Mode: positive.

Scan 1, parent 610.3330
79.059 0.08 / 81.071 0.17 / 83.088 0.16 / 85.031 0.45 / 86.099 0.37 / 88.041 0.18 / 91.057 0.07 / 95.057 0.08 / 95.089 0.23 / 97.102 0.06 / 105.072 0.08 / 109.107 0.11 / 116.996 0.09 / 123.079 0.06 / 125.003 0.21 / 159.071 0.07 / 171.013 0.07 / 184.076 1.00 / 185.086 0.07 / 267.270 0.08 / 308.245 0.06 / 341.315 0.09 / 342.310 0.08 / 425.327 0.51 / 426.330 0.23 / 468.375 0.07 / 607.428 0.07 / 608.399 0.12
A weak lead: PS 22:1;O, C28H52NO11P, [M+H]+. A better scan would help confirm this. Estimated probability 0.65. tR 3.8 min.
Assigned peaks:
- m/z 81.071 C6H9+
- m/z 88.041 C3H6NO2+
- m/z 97.102 C7H13+
- m/z 105.072 C8H9+
- m/z 123.079 C8H11O+
- m/z 171.013 C3H7O8+
- m/z 184.076 C12H10NO+
- m/z 267.270 C18H35O+
- m/z 308.245 C15H34NO5+
- m/z 425.327 C25H45O5+ (loss of C3H8NO6P)
- m/z 468.375 C27H50NO5+ (loss of CH3O6P)

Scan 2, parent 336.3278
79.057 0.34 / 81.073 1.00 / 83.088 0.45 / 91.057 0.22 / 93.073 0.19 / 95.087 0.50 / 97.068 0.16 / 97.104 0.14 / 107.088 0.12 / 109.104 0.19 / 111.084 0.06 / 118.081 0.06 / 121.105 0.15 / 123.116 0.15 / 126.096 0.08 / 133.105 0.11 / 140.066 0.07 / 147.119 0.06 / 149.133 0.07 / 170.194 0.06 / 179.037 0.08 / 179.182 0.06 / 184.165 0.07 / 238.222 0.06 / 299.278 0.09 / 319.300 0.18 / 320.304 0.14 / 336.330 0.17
Ion formula probably C22H42NO+. The call may need more than this one scan. Some main peaks are unassigned, so the spectrum may be mixed. tR 3.8 min.

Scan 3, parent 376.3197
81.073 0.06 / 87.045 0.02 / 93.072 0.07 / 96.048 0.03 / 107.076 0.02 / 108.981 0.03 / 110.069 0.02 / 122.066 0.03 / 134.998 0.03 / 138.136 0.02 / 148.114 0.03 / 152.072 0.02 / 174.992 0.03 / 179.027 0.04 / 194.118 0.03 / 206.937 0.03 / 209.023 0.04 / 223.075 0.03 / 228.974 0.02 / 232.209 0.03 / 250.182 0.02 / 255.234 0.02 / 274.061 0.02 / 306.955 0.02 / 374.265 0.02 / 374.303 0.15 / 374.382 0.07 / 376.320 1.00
No confident formula. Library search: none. tR 3.8 min.

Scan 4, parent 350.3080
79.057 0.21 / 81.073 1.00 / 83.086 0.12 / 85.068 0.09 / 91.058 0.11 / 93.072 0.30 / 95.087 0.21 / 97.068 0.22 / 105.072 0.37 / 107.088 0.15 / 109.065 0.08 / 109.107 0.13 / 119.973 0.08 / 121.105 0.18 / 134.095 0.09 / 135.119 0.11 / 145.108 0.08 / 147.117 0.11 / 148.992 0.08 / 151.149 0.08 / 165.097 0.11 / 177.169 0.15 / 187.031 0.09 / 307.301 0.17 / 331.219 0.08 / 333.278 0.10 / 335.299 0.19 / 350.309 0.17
Ion formula probably C22H40NO2+. Some main peaks are unassigned, so the spectrum may be mixed. tR 3.9 min.

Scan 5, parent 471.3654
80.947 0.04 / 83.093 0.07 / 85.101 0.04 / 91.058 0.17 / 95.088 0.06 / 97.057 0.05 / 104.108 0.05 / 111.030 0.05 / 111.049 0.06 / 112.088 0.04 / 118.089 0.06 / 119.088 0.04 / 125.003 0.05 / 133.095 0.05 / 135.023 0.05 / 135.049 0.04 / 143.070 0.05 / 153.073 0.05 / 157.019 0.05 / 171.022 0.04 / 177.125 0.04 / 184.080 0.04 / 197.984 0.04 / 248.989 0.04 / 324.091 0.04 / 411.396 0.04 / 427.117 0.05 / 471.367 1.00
No confident formula. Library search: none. tR 3.9 min.

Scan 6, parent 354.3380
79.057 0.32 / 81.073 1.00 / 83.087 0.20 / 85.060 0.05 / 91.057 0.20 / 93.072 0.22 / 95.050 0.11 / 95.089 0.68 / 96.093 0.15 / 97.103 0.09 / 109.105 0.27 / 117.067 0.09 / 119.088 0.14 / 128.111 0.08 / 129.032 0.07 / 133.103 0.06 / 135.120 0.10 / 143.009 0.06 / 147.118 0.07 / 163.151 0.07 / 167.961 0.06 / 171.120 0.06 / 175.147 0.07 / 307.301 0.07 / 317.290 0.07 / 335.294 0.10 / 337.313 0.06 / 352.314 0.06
Ion formula probably C22H44NO2+. Some main peaks are unassigned, so the spectrum may be mixed. tR 3.9 min.

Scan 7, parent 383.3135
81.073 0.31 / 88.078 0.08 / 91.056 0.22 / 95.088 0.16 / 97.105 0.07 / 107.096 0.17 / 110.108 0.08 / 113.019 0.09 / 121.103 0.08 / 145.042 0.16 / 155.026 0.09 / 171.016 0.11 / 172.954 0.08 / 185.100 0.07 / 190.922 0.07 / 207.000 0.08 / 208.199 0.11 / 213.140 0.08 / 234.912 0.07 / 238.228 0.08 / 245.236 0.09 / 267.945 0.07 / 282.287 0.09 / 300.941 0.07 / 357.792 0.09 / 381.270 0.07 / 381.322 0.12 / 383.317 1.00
No confident formula. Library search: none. tR 4.0 min.

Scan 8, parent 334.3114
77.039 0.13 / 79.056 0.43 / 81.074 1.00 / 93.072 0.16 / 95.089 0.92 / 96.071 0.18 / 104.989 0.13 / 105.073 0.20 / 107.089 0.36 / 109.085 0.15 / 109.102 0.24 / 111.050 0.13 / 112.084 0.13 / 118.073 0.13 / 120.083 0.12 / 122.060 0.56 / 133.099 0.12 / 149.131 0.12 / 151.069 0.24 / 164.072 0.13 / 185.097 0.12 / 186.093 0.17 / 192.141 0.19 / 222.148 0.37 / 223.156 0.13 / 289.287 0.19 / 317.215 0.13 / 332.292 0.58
No confident formula. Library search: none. tR 4.1 min.

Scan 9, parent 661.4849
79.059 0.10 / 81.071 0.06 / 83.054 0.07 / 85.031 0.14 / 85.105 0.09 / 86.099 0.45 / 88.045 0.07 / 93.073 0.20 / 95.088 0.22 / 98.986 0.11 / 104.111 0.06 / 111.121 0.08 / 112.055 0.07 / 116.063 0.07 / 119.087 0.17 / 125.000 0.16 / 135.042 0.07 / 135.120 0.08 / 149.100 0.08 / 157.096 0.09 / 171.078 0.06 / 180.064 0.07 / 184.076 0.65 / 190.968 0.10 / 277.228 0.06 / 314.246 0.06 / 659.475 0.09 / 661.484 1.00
No confident formula. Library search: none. tR 4.1 min.

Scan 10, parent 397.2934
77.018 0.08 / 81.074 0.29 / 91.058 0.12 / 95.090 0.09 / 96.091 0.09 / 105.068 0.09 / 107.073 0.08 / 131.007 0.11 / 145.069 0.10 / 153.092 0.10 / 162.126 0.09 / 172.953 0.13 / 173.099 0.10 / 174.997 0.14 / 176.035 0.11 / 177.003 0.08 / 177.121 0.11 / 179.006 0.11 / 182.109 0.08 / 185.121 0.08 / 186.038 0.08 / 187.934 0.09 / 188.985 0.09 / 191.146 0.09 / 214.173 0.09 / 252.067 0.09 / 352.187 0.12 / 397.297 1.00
No confident formula. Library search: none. tR 4.1 min.

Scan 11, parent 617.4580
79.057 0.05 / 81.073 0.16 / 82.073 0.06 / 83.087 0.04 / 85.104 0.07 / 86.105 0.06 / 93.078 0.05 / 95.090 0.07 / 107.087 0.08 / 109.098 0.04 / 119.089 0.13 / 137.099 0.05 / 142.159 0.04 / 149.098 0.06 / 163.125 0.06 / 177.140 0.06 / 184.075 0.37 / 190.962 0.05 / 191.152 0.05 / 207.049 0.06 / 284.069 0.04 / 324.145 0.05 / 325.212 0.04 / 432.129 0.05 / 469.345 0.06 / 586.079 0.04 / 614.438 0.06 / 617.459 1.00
No confident formula. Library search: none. tR 4.1 min.

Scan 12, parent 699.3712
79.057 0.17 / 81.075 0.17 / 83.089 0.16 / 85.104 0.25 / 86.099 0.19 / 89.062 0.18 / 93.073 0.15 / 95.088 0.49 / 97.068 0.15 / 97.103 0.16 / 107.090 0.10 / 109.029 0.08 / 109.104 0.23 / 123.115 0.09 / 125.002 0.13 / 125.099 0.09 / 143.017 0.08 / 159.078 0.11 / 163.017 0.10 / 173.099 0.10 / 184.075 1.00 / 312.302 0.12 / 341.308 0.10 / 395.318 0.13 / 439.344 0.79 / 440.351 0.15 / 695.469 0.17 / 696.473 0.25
No confident formula. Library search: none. tR 4.2 min.

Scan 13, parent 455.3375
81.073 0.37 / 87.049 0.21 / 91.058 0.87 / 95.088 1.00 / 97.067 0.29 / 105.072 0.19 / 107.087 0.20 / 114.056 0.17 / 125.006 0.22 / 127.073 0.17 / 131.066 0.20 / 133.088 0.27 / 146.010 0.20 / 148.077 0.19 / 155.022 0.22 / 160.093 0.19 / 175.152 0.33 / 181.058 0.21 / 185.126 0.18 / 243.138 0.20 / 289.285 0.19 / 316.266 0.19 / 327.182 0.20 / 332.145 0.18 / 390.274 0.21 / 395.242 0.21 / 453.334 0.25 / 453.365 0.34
No confident formula. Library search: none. tR 4.3 min.

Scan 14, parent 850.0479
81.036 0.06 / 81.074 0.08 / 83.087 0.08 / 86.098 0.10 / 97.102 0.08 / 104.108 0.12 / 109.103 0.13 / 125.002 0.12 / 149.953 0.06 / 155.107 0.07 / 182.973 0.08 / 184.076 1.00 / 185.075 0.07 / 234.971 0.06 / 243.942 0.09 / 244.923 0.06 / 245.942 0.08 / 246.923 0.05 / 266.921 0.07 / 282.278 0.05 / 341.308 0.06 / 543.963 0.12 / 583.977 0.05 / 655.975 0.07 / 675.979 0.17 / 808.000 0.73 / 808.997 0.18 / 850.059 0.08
Neutral losses: C3H6 to 808.000. No confident formula. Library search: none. tR 4.3 min.

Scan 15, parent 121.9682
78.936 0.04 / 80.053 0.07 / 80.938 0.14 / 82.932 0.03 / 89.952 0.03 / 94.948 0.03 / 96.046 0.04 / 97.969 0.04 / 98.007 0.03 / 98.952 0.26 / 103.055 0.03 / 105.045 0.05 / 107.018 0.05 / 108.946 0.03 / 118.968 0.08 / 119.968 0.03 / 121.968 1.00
Likely inorganic or metal-containing ion. A better scan would help confirm this. Estimated probability 0.78. tR 4.4 min.

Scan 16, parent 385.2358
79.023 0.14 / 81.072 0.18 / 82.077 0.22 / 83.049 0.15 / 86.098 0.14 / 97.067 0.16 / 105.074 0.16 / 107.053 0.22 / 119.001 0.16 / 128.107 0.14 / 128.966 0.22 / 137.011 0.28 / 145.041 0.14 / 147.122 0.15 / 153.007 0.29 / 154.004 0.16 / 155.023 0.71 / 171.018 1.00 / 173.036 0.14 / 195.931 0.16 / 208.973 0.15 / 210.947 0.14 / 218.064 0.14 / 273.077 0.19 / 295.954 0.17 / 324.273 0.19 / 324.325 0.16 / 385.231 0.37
No confident formula. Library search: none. tR 4.4 min.

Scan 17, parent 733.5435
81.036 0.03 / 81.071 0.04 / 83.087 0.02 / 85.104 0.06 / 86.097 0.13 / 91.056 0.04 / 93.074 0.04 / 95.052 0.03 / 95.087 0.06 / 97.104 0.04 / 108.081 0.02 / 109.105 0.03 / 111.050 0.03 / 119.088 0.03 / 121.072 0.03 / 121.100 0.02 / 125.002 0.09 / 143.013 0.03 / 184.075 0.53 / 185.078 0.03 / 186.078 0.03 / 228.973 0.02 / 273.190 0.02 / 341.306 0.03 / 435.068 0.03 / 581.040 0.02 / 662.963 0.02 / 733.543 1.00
No confident formula. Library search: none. tR 4.5 min.

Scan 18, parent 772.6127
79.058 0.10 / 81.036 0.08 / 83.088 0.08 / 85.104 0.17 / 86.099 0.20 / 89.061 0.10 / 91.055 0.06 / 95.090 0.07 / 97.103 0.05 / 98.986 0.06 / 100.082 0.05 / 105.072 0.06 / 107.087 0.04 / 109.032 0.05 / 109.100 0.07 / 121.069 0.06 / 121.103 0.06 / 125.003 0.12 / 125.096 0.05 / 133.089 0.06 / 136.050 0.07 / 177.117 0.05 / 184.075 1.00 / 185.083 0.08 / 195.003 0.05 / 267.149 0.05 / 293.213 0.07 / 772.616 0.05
A weak lead: PC O-36:2, C44H86NO7P, [M+H]+. A better scan would help confirm this. Estimated probability 0.69. tR 4.5 min.
Assigned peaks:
- m/z 91.055 C7H7+
- m/z 97.103 C7H13+
- m/z 98.986 H4O4P+
- m/z 105.072 C8H9+
- m/z 107.087 C8H11+
- m/z 109.100 C8H13+
- m/z 121.103 C9H13+
- m/z 125.096 C8H13O+
- m/z 185.083 C9H13O4+
- m/z 293.213 C18H29O3+
- m/z 772.616 C44H87NO7P+ precursor

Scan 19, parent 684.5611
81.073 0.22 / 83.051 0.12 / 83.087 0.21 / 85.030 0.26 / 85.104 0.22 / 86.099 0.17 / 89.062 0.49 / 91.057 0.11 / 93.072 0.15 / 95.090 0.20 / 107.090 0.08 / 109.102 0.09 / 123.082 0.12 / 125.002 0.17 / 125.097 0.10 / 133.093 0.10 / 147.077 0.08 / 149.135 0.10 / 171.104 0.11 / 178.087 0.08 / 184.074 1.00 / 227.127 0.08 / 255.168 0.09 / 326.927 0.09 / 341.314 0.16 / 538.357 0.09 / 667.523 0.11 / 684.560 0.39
No confident formula. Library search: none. tR 4.6 min.

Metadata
The study covers: Mus musculus, Leishmania major
Acquired on: maXis
Data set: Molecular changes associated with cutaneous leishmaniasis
